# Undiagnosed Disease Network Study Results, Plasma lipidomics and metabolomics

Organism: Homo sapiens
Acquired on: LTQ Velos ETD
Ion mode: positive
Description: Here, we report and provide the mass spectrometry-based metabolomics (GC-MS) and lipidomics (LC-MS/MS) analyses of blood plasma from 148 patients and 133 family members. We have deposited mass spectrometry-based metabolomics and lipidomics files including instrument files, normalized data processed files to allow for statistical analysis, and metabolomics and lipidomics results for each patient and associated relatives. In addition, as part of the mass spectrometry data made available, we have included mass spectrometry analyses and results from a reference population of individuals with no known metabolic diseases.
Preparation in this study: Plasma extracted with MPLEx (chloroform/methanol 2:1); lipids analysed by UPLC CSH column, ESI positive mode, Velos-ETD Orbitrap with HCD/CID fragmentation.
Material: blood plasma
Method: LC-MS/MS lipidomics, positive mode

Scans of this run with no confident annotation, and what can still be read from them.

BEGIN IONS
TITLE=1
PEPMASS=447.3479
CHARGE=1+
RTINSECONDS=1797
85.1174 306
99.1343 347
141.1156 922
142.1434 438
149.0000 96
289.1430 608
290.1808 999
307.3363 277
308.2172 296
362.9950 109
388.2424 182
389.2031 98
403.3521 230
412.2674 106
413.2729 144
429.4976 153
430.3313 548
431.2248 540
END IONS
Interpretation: Tentative composition C28H47O4+. This scan alone may not settle the call. Much of the strong signal is not assigned to this ion.

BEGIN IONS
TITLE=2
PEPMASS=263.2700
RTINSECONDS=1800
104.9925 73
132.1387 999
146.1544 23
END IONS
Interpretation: Tentative composition C14H35N2O2+. (p = 0.74).
Annotated peaks: 132.1387 C7H18NO+ (loss of C7H17NO)

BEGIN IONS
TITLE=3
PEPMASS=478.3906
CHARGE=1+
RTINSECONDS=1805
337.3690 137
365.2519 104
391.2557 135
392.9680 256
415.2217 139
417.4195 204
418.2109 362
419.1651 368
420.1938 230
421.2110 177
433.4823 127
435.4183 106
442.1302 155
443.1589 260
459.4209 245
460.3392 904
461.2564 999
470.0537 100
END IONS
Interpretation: Tentative composition C29H52NO4+. This scan alone may not settle the call.

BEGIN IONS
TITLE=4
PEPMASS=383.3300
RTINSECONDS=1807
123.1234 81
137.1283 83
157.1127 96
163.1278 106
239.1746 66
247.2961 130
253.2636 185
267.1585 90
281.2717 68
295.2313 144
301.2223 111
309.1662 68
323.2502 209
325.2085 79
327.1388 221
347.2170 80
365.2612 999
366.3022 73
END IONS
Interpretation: Tentative composition C27H43O+. This scan alone may not settle the call.

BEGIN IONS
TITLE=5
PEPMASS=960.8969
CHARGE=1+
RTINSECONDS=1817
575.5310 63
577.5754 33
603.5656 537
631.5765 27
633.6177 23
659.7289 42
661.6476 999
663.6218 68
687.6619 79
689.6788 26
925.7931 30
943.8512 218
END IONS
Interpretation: Tentative composition C61H118NO6+.
Annotated peaks: 661.6476 C44H85O3+

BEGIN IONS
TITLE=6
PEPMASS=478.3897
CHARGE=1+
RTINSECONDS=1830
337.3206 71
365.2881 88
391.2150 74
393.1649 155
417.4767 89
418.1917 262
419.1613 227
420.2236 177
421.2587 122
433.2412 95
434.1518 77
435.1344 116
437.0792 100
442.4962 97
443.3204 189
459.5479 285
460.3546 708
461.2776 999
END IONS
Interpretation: Tentative composition C29H52NO4+. This scan alone may not settle the call.

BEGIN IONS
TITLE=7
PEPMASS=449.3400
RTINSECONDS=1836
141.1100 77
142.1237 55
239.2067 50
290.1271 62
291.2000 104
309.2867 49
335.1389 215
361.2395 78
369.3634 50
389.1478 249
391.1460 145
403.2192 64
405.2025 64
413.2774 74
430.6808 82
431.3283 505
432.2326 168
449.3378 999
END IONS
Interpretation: Tentative composition C26H45N2O4+. This scan alone may not settle the call.

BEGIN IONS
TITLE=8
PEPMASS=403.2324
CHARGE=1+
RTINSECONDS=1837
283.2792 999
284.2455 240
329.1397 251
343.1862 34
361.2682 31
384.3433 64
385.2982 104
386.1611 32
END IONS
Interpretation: Tentative composition C20H35O8+. This scan alone may not settle the call. Much of the strong signal is not assigned to this ion.

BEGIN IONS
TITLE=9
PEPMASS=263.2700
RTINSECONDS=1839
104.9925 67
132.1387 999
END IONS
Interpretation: Tentative composition C14H35N2O2+. (p = 0.74).
Annotated peaks: 132.1387 C7H18NO+ (loss of C7H17NO)

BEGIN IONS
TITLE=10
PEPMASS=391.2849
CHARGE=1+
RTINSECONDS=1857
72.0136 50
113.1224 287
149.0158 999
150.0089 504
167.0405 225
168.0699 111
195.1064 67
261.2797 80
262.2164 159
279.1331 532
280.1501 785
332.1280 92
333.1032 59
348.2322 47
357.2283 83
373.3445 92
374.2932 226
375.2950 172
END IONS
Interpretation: Composition C24H39O4+; not identified further. This scan alone may not settle the call. Much of the strong signal is not assigned to this ion.

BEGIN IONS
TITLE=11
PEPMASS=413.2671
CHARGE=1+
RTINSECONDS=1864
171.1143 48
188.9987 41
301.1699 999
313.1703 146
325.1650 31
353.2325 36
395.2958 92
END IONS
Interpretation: Tentative composition C24H38NaO4+. This scan alone may not settle the call.

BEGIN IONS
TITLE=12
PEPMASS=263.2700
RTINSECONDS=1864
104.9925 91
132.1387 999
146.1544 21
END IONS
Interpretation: Tentative composition C14H35N2O2+. (p = 0.74).
Annotated peaks: 132.1387 C7H18NO+ (loss of C7H17NO)

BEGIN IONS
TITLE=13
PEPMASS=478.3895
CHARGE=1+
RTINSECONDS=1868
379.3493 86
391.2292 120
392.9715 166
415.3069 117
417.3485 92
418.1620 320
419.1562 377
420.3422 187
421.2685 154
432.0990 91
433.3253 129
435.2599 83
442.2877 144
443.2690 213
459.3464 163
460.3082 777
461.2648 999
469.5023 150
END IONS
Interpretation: Tentative composition C29H52NO4+. This scan alone may not settle the call.

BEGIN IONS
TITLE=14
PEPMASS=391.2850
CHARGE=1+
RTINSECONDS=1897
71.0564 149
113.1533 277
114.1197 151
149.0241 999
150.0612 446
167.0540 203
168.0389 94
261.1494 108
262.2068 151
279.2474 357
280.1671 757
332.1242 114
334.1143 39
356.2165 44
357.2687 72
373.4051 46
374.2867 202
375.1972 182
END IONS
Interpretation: Composition C24H39O4+; not identified further.

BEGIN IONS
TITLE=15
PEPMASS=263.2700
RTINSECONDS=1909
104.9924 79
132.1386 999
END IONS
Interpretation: Tentative composition C14H35N2O2+. (p = 0.74).
Annotated peaks: 132.1386 C7H18NO+ (loss of C7H17NO)

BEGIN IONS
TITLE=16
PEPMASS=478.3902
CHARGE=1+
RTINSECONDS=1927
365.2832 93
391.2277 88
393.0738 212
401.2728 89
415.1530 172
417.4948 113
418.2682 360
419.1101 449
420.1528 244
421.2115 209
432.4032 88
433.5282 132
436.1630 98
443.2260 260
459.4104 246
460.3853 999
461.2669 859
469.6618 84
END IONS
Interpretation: Tentative composition C29H52NO4+.

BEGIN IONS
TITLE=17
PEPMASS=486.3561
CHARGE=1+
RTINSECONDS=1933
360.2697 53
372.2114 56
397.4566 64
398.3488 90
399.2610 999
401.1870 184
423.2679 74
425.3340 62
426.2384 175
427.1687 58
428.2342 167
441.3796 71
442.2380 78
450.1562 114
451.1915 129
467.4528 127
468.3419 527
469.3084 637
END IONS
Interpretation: Tentative composition C30H48NO4+. This scan alone may not settle the call.

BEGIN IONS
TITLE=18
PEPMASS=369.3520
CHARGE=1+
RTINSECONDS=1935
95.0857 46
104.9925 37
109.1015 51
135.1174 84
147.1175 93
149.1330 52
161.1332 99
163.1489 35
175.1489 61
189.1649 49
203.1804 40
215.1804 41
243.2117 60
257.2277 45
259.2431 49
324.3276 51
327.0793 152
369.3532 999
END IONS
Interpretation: [M+H-H2O]+ of C27H46O; best candidate, uncertain: Cholesterol, CC(C)CCCC(C)C1CCC2C3CC=C4CC(O)CCC4(C)C3CCC12C. Likely class: Steroids and steroid derivatives. (p = 0.59).
Candidates for C27H46O [M+H-H2O]+, with the chance of each: Cholesterol, CC(C)CCCC(C)C1CCC2C3CC=C4CC(O)CCC4(C)C3CCC12C, p=0.59; not listed, p=0.41
Annotated peaks: 95.0857 C7H11+; 109.1015 C8H13+; 135.1174 C10H15+; 147.1175 C11H15+; 149.1330 C11H17+; 161.1332 C12H17+; 163.1489 C12H19+; 175.1489 C13H19+ (loss of C14H26); 189.1649 C14H21+ (loss of C13H24); 203.1804 C15H23+ (loss of C12H22); 215.1804 C16H23+ (loss of C11H22); 243.2117 C18H27+ (loss of C9H18); 257.2277 C19H29+ (loss of C8H16); 259.2431 C19H31+ (loss of C8H14); 369.3532 C27H45+ precursor

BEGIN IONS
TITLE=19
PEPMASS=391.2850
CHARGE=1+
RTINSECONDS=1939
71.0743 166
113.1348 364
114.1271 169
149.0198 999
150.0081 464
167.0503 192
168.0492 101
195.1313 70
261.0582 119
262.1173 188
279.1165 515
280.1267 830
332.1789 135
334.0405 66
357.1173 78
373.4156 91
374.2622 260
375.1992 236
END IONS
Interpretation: Tentative composition C24H39O4+. Much of the strong signal is not assigned to this ion.

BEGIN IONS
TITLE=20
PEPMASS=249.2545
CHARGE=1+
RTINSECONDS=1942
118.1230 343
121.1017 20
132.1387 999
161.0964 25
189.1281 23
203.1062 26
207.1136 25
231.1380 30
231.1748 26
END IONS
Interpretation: Small ions: 132.1387 C7H18NO+, 118.1230 C6H16NO+. No formula scored well. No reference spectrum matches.

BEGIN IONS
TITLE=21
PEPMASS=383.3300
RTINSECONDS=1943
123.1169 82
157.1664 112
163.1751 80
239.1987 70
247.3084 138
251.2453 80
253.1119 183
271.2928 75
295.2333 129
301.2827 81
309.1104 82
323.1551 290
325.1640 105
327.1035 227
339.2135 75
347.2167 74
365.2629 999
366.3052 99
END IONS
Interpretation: Tentative composition C27H43O+. This scan alone may not settle the call.

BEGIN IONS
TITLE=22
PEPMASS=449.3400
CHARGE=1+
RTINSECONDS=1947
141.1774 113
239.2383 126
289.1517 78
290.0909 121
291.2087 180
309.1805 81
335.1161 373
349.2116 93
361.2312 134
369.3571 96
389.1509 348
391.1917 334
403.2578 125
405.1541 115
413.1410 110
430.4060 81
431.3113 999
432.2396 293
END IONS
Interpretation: Tentative composition C26H45N2O4+. This scan alone may not settle the call.

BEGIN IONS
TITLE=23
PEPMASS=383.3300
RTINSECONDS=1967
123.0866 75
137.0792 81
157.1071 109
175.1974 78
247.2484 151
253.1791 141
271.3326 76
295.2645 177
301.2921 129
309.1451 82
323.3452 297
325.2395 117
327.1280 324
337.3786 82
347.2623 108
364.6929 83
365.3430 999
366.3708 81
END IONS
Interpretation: Tentative composition C27H43O+. This scan alone may not settle the call.

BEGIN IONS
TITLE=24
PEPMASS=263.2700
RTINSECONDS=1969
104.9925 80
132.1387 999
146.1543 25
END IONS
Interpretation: Tentative composition C14H35N2O2+. (p = 0.74).
Annotated peaks: 132.1387 C7H18NO+ (loss of C7H17NO)

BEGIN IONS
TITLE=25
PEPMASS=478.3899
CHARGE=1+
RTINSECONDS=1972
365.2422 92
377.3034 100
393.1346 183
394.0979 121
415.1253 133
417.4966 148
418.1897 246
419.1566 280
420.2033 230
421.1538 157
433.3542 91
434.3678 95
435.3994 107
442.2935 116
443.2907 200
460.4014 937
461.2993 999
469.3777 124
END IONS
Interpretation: Tentative composition C29H52NO4+. This scan alone may not settle the call.
